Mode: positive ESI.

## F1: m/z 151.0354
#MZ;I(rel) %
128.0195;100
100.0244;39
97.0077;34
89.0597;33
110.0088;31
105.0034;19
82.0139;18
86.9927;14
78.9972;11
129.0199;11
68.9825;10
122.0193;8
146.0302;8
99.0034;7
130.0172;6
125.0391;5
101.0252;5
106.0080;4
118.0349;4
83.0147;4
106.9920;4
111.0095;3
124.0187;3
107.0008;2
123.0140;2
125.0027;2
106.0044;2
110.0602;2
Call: Likely magnesium adduct ion: MgC5H7N2O2+. Confidence 0.79. RT = 55 s

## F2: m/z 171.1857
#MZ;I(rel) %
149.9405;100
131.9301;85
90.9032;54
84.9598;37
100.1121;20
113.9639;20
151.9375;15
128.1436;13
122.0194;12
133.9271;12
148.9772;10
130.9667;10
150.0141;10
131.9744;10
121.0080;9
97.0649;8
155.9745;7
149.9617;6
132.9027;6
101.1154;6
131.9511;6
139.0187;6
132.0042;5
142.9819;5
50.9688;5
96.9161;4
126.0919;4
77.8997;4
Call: Tentative composition C10H23N2+. A better scan would help confirm this. Much of the strong signal is not assigned to this ion. RT = 47 s

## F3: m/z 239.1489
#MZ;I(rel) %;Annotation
89.0597;100;C4H9O2+
133.0863;36;C6H13O3+
73.0286;28;C3H5O2+
195.1230;18;C8H19O5+ loss of C2H4O
142.9484;16;
185.9014;12;
171.9221;11;
203.9124;9;
180.9038;6;
169.8679;6;
193.9307;6;
170.9147;5;
170.8335;5;
187.9165;5;
105.1008;5;
203.0184;4;
58.8979;4;
77.0535;4;
Call: Likely pentaethylene glycol, OCCOCCOCCOCCOCCO (C10H22O6, [M+H]+). Class: Organooxygen compounds. Confidence 0.77. RT = 59 s.
Possible structures for C10H22O6 [M+H]+ (probability): 0.77 pentaethylene glycol, OCCOCCOCCOCCOCCO | 0.23 other

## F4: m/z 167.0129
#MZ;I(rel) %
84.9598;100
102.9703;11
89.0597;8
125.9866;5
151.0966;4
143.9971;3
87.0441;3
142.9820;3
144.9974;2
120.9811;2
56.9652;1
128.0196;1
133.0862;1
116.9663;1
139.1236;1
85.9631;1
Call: Likely inorganic or metal-containing ion. Confidence 0.80. RT = 61 s

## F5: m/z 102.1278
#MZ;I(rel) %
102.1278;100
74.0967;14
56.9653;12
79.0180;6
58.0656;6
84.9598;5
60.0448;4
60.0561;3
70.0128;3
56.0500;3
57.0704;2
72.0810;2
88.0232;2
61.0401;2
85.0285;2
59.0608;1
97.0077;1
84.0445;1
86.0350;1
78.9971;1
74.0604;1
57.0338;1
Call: [M+H]+ of C6H15N; best candidate, uncertain: Triethylamine, CCN(CC)CC. RT = 50 s

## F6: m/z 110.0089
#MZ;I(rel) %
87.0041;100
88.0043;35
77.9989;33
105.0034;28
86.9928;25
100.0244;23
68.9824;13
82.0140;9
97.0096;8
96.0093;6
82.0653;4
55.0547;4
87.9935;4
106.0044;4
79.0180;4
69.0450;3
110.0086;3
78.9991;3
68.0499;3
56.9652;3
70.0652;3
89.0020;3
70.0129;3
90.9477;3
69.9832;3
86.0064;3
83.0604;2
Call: Likely magnesium adduct ion: MgC3H4NO2+. Confidence 0.94. RT = 59 s

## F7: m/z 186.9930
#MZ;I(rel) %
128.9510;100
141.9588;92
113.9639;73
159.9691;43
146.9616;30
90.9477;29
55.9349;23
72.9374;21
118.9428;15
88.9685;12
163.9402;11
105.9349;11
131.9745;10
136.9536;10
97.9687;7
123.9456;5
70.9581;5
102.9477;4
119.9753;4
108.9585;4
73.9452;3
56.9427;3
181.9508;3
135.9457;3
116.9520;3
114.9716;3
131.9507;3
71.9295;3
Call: Likely inorganic or metal-containing ion. Confidence 0.80. RT = 65 s

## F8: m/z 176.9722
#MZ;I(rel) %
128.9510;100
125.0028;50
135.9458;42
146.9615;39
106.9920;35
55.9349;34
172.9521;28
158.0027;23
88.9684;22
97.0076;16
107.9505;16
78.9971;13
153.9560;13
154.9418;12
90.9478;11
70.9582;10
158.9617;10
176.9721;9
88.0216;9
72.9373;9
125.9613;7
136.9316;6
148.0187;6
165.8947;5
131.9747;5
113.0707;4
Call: Likely inorganic or metal-containing ion. Confidence 0.80. RT = 66 s

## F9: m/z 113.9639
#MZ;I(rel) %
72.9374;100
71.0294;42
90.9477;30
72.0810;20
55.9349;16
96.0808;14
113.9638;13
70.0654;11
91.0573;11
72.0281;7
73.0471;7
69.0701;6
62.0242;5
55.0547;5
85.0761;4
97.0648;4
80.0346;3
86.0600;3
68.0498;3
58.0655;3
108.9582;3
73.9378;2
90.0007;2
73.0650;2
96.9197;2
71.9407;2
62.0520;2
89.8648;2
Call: Likely iron adduct ion: FeC2H4NO+. Confidence 0.97. RT = 61 s

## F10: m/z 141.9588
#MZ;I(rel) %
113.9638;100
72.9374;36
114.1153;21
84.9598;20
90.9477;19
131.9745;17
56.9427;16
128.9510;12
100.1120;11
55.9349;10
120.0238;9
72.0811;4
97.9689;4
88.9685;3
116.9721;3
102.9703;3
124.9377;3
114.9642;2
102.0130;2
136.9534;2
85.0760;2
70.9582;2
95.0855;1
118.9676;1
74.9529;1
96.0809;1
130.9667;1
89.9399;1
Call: Likely inorganic or metal-containing ion. Confidence 0.80. RT = 58 s

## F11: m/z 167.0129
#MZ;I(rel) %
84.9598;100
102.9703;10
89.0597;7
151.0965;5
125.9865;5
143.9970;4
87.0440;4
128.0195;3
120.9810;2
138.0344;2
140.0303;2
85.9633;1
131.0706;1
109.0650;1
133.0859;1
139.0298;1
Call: Likely inorganic or metal-containing ion. Confidence 0.80. RT = 51 s

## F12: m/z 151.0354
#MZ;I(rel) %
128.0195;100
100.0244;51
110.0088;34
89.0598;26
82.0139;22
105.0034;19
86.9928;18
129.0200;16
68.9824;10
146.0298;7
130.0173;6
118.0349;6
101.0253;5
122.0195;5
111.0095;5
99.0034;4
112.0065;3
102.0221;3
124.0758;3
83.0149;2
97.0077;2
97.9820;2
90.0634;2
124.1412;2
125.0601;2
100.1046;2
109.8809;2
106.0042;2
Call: Likely magnesium adduct ion: MgC5H7N2O2+. Confidence 0.79. RT = 66 s

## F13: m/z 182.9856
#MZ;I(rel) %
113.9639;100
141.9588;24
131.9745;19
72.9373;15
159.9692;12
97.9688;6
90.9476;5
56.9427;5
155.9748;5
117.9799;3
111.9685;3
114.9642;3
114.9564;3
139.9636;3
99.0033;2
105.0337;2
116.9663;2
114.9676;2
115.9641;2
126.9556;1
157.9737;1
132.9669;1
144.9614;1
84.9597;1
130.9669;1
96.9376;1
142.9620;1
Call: Likely inorganic or metal-containing ion. Confidence 0.80. RT = 59 s

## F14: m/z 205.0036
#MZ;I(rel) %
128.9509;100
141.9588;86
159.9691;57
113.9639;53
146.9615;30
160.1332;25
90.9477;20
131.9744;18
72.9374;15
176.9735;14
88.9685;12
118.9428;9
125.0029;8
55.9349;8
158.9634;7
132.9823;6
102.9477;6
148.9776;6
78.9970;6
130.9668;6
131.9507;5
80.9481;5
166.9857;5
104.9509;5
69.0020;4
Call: Likely inorganic or metal-containing ion. Confidence 0.80. RT = 48 s

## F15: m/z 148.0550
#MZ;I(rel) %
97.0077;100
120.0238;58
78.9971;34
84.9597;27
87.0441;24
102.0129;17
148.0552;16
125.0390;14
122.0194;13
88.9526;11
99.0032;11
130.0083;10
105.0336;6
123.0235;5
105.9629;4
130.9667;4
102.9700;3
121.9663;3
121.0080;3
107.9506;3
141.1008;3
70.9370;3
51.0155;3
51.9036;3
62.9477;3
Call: Precursor loses C2H4 to 120.0238, C2H6O to 102.0129. By mass alone: 87.0441 C4H7O2+. No formula scored well. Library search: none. RT = 57 s

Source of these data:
Mass spectrometer: Q Exactive
Study design: Runs include samples, blanks and pooled QC mixes run before, during and after the sequence.
Title: Laboratory UC Berkeley Metabolomics
